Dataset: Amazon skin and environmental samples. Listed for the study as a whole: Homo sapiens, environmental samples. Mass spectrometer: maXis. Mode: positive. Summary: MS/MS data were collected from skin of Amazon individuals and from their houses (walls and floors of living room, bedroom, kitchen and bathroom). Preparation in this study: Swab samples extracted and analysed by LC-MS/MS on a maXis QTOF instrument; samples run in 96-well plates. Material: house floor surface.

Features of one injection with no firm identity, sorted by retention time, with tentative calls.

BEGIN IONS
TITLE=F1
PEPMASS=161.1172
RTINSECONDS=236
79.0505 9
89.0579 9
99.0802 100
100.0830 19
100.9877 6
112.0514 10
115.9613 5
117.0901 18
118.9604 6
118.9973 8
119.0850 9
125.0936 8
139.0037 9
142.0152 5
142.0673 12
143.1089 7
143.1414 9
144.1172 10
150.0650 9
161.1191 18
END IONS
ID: Ion C8H17O3+, likely [M+H]+ of C8H16O3; structure open. A better scan would help confirm this. Estimated probability 0.77.
Structure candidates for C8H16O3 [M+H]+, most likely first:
- 2-hydroxyethyl hexanoate, CCCCCC(=O)OCCO 0.16
- not listed 0.84
Fragment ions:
- 161.1191 C8H17O3+ (precursor)
- 117.0901 C6H13O2+ (C2H4O lost)
- 99.0802 C6H11O+ (C2H6O2 lost)

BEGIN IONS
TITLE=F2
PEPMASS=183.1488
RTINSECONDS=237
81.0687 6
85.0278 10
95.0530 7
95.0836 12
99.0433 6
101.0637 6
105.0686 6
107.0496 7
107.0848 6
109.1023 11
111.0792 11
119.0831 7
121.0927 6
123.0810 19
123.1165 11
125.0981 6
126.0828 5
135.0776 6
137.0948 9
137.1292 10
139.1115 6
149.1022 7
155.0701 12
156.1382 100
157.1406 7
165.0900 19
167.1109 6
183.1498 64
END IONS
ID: Ion C10H19N2O+, likely [M+H]+ of C10H18N2O; structure open. A better scan would help confirm this. Estimated probability 0.88.
Fragment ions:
- 183.1498 C10H19N2O+ (precursor)
- 156.1382 C9H18NO+ (HCN lost)
- 139.1115 C9H15O+ (CH4N2 lost)
- 123.1165 C9H15+ (CH4N2O lost)
- 123.0810 C8H11O+ (C2H8N2 lost)
- 107.0848 C8H11+ (C2H8N2O lost)

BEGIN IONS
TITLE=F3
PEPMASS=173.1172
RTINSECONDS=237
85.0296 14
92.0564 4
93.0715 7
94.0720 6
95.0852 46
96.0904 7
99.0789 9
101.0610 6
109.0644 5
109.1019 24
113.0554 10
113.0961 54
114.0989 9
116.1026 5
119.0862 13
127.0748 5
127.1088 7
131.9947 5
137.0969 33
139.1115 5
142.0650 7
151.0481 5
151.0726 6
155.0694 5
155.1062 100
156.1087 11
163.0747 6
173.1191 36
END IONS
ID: Ion C9H17O3+, likely [M+H]+ of C9H16O3; structure open. Estimated probability 0.88.
Fragment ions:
- 173.1191 C9H17O3+ (precursor)
- 155.1062 C9H15O2+ (H2O lost)
- 137.0969 C9H13O+ (2 H2O lost)
- 127.0748 C7H11O2+ (C2H6O lost)
- 119.0862 C9H11+ (3 H2O lost)
- 113.0961 C7H13O+ (C2H4O2 lost)
- 109.1019 C8H13+ (CH2O2 + H2O lost)
- 109.0644 C7H9O+ (C2H8O2 lost)
- 95.0852 C7H11+ (C2H6O3 lost)

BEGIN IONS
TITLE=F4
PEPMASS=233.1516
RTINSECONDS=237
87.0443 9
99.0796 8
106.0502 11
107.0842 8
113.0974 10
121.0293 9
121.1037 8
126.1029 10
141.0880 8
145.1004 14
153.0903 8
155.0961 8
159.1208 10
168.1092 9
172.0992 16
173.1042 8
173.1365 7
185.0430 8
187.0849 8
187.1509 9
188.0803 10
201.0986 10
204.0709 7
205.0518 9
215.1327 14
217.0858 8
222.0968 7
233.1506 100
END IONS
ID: Composition C13H22NaO2+; not identified further. This ion alone may not settle the call.

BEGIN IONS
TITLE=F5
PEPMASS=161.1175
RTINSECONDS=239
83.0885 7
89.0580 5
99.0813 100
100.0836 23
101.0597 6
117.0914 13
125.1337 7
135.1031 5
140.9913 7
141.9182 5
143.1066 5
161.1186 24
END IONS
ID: Ion C8H17O3+, likely [M+H]+ of C8H16O3; structure open. A better scan would help confirm this. Estimated probability 0.77.
Structure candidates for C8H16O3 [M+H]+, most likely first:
- 2-hydroxyethyl hexanoate, CCCCCC(=O)OCCO 0.16
- not listed 0.84
Fragment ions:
- 161.1186 C8H17O3+ (precursor)
- 143.1066 C8H15O2+ (H2O lost)
- 117.0914 C6H13O2+ (C2H4O lost)
- 101.0597 C5H9O2+ (C3H8O lost)
- 99.0813 C6H11O+ (C2H6O2 lost)

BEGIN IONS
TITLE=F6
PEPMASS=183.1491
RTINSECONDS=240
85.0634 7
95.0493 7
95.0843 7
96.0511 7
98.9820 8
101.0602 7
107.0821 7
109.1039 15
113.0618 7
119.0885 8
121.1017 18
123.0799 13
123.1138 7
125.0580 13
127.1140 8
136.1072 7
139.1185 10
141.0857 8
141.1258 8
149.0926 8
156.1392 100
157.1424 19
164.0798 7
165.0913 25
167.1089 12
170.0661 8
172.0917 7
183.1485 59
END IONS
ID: Best ion formula, uncertain: C10H19N2O+. Estimated probability 0.59.
Fragment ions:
- 183.1485 C10H19N2O+ (precursor)
- 156.1392 C9H18NO+ (HCN lost)
- 123.0799 C8H11O+ (C2H8N2 lost)
- 121.1017 C9H13+ (CH6N2O lost)
- 95.0493 C6H7O+ (C4H12N2 lost)

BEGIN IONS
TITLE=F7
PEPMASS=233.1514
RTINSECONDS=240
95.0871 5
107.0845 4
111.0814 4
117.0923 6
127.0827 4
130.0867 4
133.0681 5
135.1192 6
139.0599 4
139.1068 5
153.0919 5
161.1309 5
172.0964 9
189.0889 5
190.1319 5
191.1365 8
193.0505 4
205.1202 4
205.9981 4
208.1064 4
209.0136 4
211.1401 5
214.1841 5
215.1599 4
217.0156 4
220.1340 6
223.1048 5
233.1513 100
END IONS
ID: Composition C13H22NaO2+; not identified further. This ion alone may not settle the call.

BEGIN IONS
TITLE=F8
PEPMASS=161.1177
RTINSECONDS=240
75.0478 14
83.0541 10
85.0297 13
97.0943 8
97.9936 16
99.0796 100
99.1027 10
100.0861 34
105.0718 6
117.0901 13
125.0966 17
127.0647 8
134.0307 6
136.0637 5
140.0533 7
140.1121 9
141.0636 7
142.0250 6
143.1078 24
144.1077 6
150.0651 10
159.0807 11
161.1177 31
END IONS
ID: Ion C8H17O3+, likely [M+H]+ of C8H16O3; structure open. Estimated probability 0.82.
Structure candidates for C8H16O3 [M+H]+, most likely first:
- 2-hydroxyethyl hexanoate, CCCCCC(=O)OCCO 0.20
- not listed 0.80
Fragment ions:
- 161.1177 C8H17O3+ (precursor)
- 125.0966 C8H13O+ (2 H2O lost)
- 117.0901 C6H13O2+ (C2H4O lost)
- 99.0796 C6H11O+ (C2H6O2 lost)

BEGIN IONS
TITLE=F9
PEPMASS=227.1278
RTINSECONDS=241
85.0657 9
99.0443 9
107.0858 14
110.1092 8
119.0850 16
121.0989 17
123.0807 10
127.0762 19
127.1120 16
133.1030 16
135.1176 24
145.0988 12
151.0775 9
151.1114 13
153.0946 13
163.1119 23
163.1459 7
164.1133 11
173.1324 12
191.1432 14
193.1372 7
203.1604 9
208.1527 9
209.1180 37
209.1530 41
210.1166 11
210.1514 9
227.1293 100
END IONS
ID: Best ion formula, uncertain: C12H19O4+.

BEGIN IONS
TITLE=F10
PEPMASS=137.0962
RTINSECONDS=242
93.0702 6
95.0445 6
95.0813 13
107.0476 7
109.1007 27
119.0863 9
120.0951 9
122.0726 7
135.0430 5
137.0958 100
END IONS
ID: Ion C9H13O+, likely [M+H]+ of C9H12O; structure open. Estimated probability 0.79.
Structure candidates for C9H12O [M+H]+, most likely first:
- 6a-methyl-1,4,5,6-tetrahydropentalen-2-one, CC12CCCC1=CC(=O)C2 0.16
- 1,4-dimethylcyclohexa-2,4-diene-1-carbaldehyde, CC1=CCC(C)(C=O)C=C1 0.06
- 2,6,6-Trimethylcyclohexa-2,4-dienone, CC1=CC=CC(C)(C)C1=O 0.04
- not listed 0.74
Fragment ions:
- 137.0958 C9H13O+ (precursor)
- 122.0726 C8H10O+•
- 119.0863 C9H11+ (H2O lost)
- 109.1007 C8H13+ (CO lost)
- 93.0702 C7H9+ (C2H4O lost)

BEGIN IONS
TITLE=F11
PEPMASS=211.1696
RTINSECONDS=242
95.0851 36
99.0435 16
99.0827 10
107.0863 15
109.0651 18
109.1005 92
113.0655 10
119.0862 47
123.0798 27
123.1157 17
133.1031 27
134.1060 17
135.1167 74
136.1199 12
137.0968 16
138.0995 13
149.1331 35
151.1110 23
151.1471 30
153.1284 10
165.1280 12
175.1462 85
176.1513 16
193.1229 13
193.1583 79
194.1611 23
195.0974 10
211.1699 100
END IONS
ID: Ion C13H23O2+, likely [M+H]+ of C13H22O2; structure open. Estimated probability 0.80.
Fragment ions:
- 211.1699 C13H23O2+ (precursor)
- 193.1583 C13H21O+ (H2O lost)
- 165.1280 C11H17O+ (C2H6O lost)
- 153.1284 C10H17O+ (C3H6O lost)
- 151.1471 C11H19+ (C2H4O2 lost)
- 151.1110 C10H15O+ (C3H8O lost)
- 149.1331 C11H17+ (C2H6O2 lost)
- 137.0968 C9H13O+ (C4H10O lost)
- 135.1167 C10H15+ (C3H8O2 lost)
- 123.0798 C8H11O+ (C5H12O lost)
- 109.1005 C8H13+
- 109.0651 C7H9O+
- 107.0863 C8H11+
- 99.0435 C5H7O2+
- 95.0851 C7H11+

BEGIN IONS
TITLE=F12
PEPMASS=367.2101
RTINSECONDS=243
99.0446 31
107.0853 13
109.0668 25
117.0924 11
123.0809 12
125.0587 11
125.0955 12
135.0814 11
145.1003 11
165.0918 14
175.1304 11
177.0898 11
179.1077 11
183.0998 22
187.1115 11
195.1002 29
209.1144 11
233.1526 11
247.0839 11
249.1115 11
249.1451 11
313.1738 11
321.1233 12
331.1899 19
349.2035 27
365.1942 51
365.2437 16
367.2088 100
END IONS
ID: Best ion formula, uncertain: C18H32NaO6+. A better scan would help confirm this. Estimated probability 0.78.
Fragment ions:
- 367.2088 C18H32NaO6+ (precursor)
- 249.1451 C13H22NaO3+
- 209.1144 C10H18NaO3+
- 195.1002 C9H16NaO3+
- 187.1115 C13H15O+
- 183.0998 C8H16NaO3+
- 179.1077 C11H15O2+
- 177.0898 C9H14NaO2+
- 165.0918 C10H13O2+
- 145.1003 C11H13+
- 135.0814 C9H11O+
- 125.0955 C8H13O+
- 125.0587 C7H9O2+
- 123.0809 C8H11O+
- 107.0853 C8H11+
- 99.0446 C5H7O2+

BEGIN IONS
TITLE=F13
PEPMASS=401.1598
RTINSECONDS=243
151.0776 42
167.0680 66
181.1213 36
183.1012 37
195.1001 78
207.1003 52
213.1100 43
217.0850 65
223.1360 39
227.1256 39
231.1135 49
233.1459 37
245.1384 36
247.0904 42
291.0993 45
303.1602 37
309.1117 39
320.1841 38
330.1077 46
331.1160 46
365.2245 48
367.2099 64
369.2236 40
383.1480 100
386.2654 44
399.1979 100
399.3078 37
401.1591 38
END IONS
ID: Best ion formula, uncertain: C22H25O7+. Much of the strong signal is not assigned to this ion.

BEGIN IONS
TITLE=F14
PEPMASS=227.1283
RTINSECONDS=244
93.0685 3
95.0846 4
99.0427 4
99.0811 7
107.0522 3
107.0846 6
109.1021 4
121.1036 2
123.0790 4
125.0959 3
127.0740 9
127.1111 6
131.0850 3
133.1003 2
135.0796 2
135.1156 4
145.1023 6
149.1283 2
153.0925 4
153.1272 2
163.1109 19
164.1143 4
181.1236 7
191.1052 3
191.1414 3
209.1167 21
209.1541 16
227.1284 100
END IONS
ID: Ion C12H19O4+, likely [M+H]+ of C12H18O4; structure open. A better scan would help confirm this. Estimated probability 0.85.
Fragment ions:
- 227.1284 C12H19O4+ (precursor)
- 209.1167 C12H17O3+ (H2O lost)
- 163.1109 C11H15O+ (CH2O2 + H2O lost)
- 153.1272 C10H17O+ (C2H2O3 lost)
- 145.1023 C11H13+ (CH6O4 lost)
- 135.0796 C9H11O+ (C3H8O3 lost)
- 133.1003 C10H13+ (C2H6O4 lost)
- 131.0850 C10H11+ (C2H8O4 lost)
- 127.1111 C8H15O+
- 125.0959 C8H13O+
- 109.1021 C8H13+
- 107.0846 C8H11+
- 99.0811 C6H11O+
- 95.0846 C7H11+

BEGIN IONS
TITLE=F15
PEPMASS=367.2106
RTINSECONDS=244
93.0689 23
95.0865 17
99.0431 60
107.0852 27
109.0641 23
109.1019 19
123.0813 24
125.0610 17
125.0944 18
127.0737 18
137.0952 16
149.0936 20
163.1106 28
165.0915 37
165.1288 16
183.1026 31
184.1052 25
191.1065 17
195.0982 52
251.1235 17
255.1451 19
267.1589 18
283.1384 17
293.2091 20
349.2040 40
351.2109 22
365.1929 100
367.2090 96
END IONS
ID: Best ion formula, uncertain: C18H32NaO6+. A better scan would help confirm this. Estimated probability 0.76.
Fragment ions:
- 367.2090 C18H32NaO6+ (precursor)
- 293.2091 C16H30NaO3+ (C2H2O3 lost)
- 267.1589 C15H23O4+
- 195.0982 C9H16NaO3+
- 191.1065 C12H15O2+
- 183.1026 C10H15O3+
- 165.0915 C10H13O2+
- 149.0936 C8H14NaO+
- 137.0952 C9H13O+
- 127.0737 C5H12NaO2+
- 125.0944 C6H14NaO+
- 123.0813 C8H11O+
- 109.1019 C8H13+
- 109.0641 C7H9O+
- 107.0852 C8H11+
- 99.0431 C5H7O2+
- 95.0865 C7H11+
- 93.0689 C7H9+
